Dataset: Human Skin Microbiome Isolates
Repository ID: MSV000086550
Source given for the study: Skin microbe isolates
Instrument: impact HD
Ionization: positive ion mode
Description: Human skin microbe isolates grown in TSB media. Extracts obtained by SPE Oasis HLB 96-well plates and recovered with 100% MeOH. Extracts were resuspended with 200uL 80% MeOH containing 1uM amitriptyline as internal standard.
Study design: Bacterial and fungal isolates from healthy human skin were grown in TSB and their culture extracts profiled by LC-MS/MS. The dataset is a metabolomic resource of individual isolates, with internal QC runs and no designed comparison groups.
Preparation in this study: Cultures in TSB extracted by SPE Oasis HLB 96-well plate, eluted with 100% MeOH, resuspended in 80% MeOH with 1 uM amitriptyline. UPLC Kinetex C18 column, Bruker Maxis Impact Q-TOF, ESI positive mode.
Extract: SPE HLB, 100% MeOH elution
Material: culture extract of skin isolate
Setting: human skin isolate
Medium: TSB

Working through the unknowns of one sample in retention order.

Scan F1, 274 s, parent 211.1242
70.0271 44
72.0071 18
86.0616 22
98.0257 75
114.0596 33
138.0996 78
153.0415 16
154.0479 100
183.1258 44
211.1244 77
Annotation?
Not annotated.

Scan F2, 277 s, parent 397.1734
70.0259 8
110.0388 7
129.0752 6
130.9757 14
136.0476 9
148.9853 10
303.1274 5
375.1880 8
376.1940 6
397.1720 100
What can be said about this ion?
Best ion formula, uncertain: C20H26N2NaO5+. A better scan would help confirm this.

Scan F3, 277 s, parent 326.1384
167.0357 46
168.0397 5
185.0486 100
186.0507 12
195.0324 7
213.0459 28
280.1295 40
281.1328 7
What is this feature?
Likely formula C19H19NO4 ([M+H]+, ion C19H20NO4+).

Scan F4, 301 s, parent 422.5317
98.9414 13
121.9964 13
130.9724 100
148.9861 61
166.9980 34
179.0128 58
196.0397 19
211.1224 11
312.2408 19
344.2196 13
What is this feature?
Reads as inorganic or metal-containing ion. A better scan would help confirm this. Estimated probability 0.78.

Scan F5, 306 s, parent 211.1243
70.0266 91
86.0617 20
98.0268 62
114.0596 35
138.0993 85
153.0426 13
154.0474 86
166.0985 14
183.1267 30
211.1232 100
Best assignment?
No annotation.

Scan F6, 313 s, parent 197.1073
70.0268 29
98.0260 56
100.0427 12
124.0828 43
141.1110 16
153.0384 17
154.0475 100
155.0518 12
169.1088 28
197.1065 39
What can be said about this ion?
Unknown.

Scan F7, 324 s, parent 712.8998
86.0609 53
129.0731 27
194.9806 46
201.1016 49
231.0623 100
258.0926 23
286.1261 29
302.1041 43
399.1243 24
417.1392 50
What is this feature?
Unknown.

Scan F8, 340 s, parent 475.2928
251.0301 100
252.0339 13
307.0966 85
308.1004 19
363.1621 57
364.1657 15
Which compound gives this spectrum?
Best ion formula, uncertain: C26H35N8O+. This ion alone may not settle the call. Much of the strong signal is not assigned to this ion.
